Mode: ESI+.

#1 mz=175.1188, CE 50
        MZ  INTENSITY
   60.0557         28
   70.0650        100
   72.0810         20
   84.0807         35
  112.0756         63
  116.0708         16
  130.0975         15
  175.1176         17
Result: Likely Arginine, NC(N)=NCCCC(N)C(=O)O (C6H14N4O2, [M+H]+). Likely class: Carboxylic acids and derivatives. The spectrum may be mixed. Retention 17.8 min.
Peak assignments: 70.0650: C4H8N+ | 72.0810: C4H10N+ | 84.0807: C5H10N+ | 116.0708: C5H10NO2+ (*CCCC(N)C(=O)O) | 130.0975: C5H12N3O+ | 175.1176: precursor
Possible structures for C6H14N4O2 [M+H]+ (probability): Arginine, NC(N)=NCCCC(N)C(=O)O, p=0.80 | none of these, p=0.20

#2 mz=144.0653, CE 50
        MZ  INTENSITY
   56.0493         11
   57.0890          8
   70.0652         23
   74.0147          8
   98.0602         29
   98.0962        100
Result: C6H10NO3+; most likely C6H9NO3 as [M+H]+. No structure assigned. Some main peaks are unassigned, so the spectrum may be mixed. The spectrum may be mixed. Retention 17.7 min.

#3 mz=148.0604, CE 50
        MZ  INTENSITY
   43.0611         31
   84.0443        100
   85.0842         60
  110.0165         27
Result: C5H10NO4+; most likely C5H9NO4 as [M+H]+. No structure assigned. Some main peaks are unassigned, so the spectrum may be mixed. The spectrum may be mixed. Retention 17.8 min.

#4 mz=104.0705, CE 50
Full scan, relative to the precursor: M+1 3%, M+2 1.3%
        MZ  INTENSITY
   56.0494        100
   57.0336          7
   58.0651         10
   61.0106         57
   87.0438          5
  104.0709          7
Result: C4H10NO2+; most likely C4H9NO2 as [M+H]+. No structure assigned. Retention 17.7 min.
Peak assignments: 56.0494: C3H6N+ | 57.0336: C3H5O+ | 58.0651: C3H8N+ | 87.0438: C4H7O2+ | 104.0709: precursor
Possible structures for C4H9NO2 [M+H]+ (probability): (3-aminooxetan-3-yl)methanol, NC1(CO)COC1, p=0.11 | none of these, p=0.89

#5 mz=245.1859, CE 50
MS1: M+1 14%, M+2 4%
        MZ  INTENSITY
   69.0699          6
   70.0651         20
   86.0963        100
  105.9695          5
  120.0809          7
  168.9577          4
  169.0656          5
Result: [M+H]+ of C12H24N2O3; a weak lead is H-Leu-Ile-OH, CCC(C)C(NC(=O)C(N)CC(C)C)C(=O)O or something close to it. Likely class: Carboxylic acids and derivatives. Retention 17.8 min.
Peak assignments: 69.0699: C5H9+ | 70.0651: C4H8N+ | 86.0963: C5H12N+ | 120.0809: C8H10N+

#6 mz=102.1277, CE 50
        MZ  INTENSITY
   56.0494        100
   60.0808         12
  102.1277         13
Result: C6H16N+; most likely C6H15N as [M+H]+. No structure assigned. The spectrum may be mixed. Retention 17.8 min.

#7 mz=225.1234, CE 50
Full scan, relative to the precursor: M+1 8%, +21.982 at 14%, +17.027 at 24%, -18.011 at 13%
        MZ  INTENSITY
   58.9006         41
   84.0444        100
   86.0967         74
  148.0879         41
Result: Tentative composition C11H17N2O3+. Retention 17.8 min.
Peak assignments: 84.0444: C4H6NO+ | 86.0967: C5H12N+ | 148.0879: C10H12O+•
Possible structures for C11H18N2O4 [M+H-H2O]+ (probability): Pyroglutamylleucine, CC(C)CC(NC(=O)C1CCC(=O)N1)C(=O)O, p=0.15 | none of these, p=0.85

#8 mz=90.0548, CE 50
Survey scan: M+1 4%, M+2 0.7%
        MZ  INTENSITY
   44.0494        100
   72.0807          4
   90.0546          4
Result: C3H8NO2+; most likely C3H7NO2 as [M+H]+. No structure assigned. Retention 17.8 min.
Peak assignments: 44.0494: C2H6N+ | 90.0546: precursor
Possible structures for C3H7NO2 [M+H]+ (probability): Alanine, CC(N)C(=O)O, p=0.34 | Sarcosine, CNCC(=O)O, p=0.04 | beta-Alanine, NCCC(=O)O, p=0.04 | none of these, p=0.58

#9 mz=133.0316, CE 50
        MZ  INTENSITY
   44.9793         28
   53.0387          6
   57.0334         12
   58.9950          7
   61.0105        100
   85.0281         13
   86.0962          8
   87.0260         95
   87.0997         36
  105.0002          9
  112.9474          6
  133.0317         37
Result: C5H9O2S+; most likely C5H8O2S as [M+H]+. No structure assigned. The spectrum may be mixed. Retention 17.7 min.
Peak assignments: 44.9793: CHS+ | 53.0387: C4H5+ | 57.0334: C3H5O+ | 58.9950: C2H3S+ | 61.0105: C2H5S+ | 85.0281: C4H5O2+ | 87.0260: C4H7S+ | 105.0002: C3H5O2S+ | 133.0317: precursor
Possible structures for C5H8O2S [M+H]+ (probability): 3-methylsulfanyloxolan-2-one, CSC1CCOC1=O, p=0.19 | none of these, p=0.81

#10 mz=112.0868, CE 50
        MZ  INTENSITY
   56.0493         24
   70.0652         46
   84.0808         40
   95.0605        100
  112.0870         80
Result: C5H10N3+; most likely C5H9N3 as [M+H]+. No structure assigned. The spectrum may be mixed. Retention 17.8 min.
Peak assignments: 56.0493: C3H6N+ | 70.0652: C4H8N+ | 95.0605: C5H7N2+ | 112.0870: precursor

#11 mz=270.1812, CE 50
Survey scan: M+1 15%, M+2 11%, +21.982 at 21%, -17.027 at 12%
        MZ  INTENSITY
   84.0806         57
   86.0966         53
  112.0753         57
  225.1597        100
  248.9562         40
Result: Composition C13H24N3O3+; not identified further. Likely class: Carboxylic acids and derivatives. A better scan would help confirm this. Retention 17.8 min.
Peak assignments: 84.0806: C5H10N+ | 86.0966: C5H12N+ | 112.0753: C6H10NO+ | 225.1597: C12H21N2O2+

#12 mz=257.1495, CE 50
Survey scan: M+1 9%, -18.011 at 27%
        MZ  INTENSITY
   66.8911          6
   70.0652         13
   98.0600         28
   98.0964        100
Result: C12H21N2O4+; most likely C12H20N2O4 as [M+H]+. No structure assigned. Likely class: Carboxylic acids and derivatives. Retention 17.8 min.
Peak assignments: 70.0652: C4H8N+ | 98.0600: C5H8NO+ | 98.0964: C6H12N+
Possible structures for C12H20N2O4 [M+H]+ (probability): CCC(C)C(NC(=O)CN1CCCC1=O)C(=O)O, p=0.10 | CC(C)CC(NC(=O)C1CCCN1C=O)C(=O)O (in silico), p=0.06 | CCC(C)C(NC(=O)C1CCCN1C=O)C(=O)O (in silico), p=0.05 | CC(C)CC(NC(=O)CN1CCCC1=O)C(=O)O, p=0.03 | none of these, p=0.76

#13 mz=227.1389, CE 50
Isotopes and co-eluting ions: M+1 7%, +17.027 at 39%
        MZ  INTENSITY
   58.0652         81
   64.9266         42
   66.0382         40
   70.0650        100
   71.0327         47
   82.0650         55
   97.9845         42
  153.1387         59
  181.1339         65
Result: C11H19N2O3+; most likely C11H18N2O3 as [M+H]+. No structure assigned. Likely class: Carboxylic acids and derivatives. Retention 17.7 min.
Peak assignments: 58.0652: C3H8N+ | 70.0650: C4H8N+ | 82.0650: C5H8N+ | 153.1387: C9H17N2+ | 181.1339: C10H17N2O+

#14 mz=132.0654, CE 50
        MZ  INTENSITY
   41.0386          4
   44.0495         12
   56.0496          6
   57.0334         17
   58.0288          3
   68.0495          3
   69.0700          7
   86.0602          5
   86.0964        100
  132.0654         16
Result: Composition C5H10NO3+; not identified further. Some main peaks are unassigned, so the spectrum may be mixed. The spectrum may be mixed. Retention 17.8 min.

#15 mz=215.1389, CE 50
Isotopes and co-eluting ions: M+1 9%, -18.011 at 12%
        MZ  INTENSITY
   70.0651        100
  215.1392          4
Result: Likely H-Pro-Val-OH, CC(C)C(NC(=O)C1CCCN1)C(=O)O or a close isomer (C10H18N2O3, [M+H]+). Likely class: Carboxylic acids and derivatives. Retention 17.8 min.
Peak assignments: 70.0651: C4H8N+ | 215.1392: precursor
Possible structures for C10H18N2O3 [M+H]+ (probability): H-Pro-Val-OH, CC(C)C(NC(=O)C1CCCN1)C(=O)O, p=0.78 | none of these, p=0.22

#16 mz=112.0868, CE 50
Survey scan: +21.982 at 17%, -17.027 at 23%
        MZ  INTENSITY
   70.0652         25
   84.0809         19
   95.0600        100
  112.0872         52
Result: C5H10N3+; most likely C5H9N3 as [M+H]+. No structure assigned. Retention 17.7 min.
Peak assignments: 70.0652: C4H8N+ | 95.0600: C5H7N2+ | 112.0872: precursor
Possible structures for C5H9N3 [M+H]+ (probability): Betazole, NCCc1ccn[nH]1, p=0.34 | none of these, p=0.66

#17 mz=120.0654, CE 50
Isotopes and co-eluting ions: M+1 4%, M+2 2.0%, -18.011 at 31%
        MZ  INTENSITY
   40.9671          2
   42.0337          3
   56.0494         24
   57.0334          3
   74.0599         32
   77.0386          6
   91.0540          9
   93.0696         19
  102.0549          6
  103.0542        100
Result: Composition C4H10NO3+; not identified further. Retention 17.8 min.

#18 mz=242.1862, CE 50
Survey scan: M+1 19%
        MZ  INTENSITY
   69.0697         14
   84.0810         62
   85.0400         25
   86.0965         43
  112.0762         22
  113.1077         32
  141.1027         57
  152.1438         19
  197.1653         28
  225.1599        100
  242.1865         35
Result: C12H24N3O2+; most likely C12H23N3O2 as [M+H]+. No structure assigned. Retention 17.8 min.
Peak assignments: 69.0697: C5H9+ | 84.0810: C5H10N+ | 85.0400: C3H5N2O+ | 86.0965: C5H12N+ | 112.0762: C6H10NO+ | 113.1077: C6H13N2+ | 141.1027: C7H13N2O+ | 152.1438: C10H18N+ | 197.1653: C11H21N2O+ | 225.1599: C12H21N2O2+ | 242.1865: precursor
Possible structures for C12H23N3O2 [M+H]+ (probability): 3-(4-aminobutyl)-6-(2-methylpropyl)piperazine-2,5-dione, CC(C)CC1NC(=O)C(CCCCN)NC1=O, p=0.34 | 3-(4-aminobutyl)-6-[(2S)-butan-2-yl]piperazine-2,5-dione, CCC(C)C1NC(=O)C(CCCCN)NC1=O (in silico), p=0.12 | none of these, p=0.54

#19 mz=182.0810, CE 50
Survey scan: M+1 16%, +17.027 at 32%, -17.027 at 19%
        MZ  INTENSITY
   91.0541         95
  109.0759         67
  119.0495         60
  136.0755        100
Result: [M+H]+ of C9H11NO3; a weak lead is 3-Hydroxyphenylalanine, NC(Cc1cccc(O)c1)C(=O)O or something close to it. Retention 17.8 min.
Peak assignments: 91.0541: C7H7+ | 119.0495: C8H7O+ | 136.0755: C8H10NO+
Possible structures for C9H11NO3 [M+H]+ (probability): 3-Hydroxyphenylalanine, NC(Cc1cccc(O)c1)C(=O)O, p=0.37 | none of these, p=0.63

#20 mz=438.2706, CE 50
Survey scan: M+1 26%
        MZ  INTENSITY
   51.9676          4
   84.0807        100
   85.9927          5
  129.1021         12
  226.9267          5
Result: Tentative composition C21H36N5O5+. Retention 17.7 min.
Peak assignments: 84.0807: C5H10N+ | 129.1021: C6H13N2O+
Possible structures for C21H35N5O5 [M+H]+ (probability): Lysyl-tyrosyl-lysine acetate, NCCCCC(N)C(=O)NC(Cc1ccc(O)cc1)C(=O)NC(CCCCN)C(=O)O, p=0.20 | Lys-Lys-Tyr, NCCCCC(N)C(=O)NC(CCCCN)C(=O)NC(Cc1ccc(O)cc1)C(=O)O, p=0.06 | none of these, p=0.74

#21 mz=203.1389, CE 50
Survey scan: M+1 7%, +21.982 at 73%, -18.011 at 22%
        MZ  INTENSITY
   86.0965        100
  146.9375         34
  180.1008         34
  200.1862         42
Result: Tentative composition C9H19N2O3+. Some main peaks are unassigned, so the spectrum may be mixed. Retention 17.7 min.

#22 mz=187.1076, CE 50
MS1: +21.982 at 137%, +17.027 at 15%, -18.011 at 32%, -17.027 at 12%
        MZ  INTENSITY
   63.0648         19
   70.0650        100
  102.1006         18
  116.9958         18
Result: C8H15N2O3+; most likely C8H14N2O3 as [M+H]+. No structure assigned. Likely class: Carboxylic acids and derivatives. Retention 17.8 min.
Peak assignments: 70.0650: C4H8N+
Possible structures for C8H14N2O3 [M+H]+ (probability): Alanyl-proline, CC(N)C(=O)N1CCCC1C(=O)O, p=0.35 | Methyl prolylglycinate, COC(=O)CNC(=O)C1CCCN1, p=0.05 | none of these, p=0.60

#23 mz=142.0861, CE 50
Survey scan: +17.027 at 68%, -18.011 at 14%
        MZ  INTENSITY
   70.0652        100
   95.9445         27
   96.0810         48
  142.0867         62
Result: C7H12NO2+; most likely C7H11NO2 as [M+H]+. No structure assigned. Retention 17.8 min.
Peak assignments: 70.0652: C4H8N+ | 96.0810: C6H10N+ | 142.0867: precursor

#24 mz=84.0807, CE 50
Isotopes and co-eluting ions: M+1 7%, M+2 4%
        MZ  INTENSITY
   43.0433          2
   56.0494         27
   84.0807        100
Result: C5H10N+; most likely C5H9N as [M+H]+. No structure assigned. A better scan would help confirm this. Retention 17.8 min.
Peak assignments: 56.0494: C3H6N+ | 84.0807: precursor
Possible structures (probability): Pentanenitrile, CCCCC#N as [M+H]+, p=0.17 | Prolinol, OCC1CCCN1 as [M+H-H2O]+, p=0.03 | none of these, p=0.80

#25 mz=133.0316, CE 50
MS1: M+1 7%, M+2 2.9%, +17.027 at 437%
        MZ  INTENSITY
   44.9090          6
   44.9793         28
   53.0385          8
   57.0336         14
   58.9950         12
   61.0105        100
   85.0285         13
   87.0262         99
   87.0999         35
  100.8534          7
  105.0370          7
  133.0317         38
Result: C5H9O2S+; most likely C5H8O2S as [M+H]+. No structure assigned. Retention 17.8 min.
Peak assignments: 44.9793: CHS+ | 53.0385: C4H5+ | 57.0336: C3H5O+ | 58.9950: C2H3S+ | 61.0105: C2H5S+ | 85.0285: C4H5O2+ | 87.0262: C4H7S+ | 105.0370: C4H9OS+ | 133.0317: precursor
Possible structures for C5H8O2S [M+H]+ (probability): 3-methylsulfanyloxolan-2-one, CSC1CCOC1=O, p=0.19 | none of these, p=0.81

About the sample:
Sample origin: Escherichia coli
Mass spectrometer: Thermo Orbitrap Exploris 240
Time: 4 h
Dose: 4x MIC
Material: culture supernatant
Strain: clinical isolate
Title: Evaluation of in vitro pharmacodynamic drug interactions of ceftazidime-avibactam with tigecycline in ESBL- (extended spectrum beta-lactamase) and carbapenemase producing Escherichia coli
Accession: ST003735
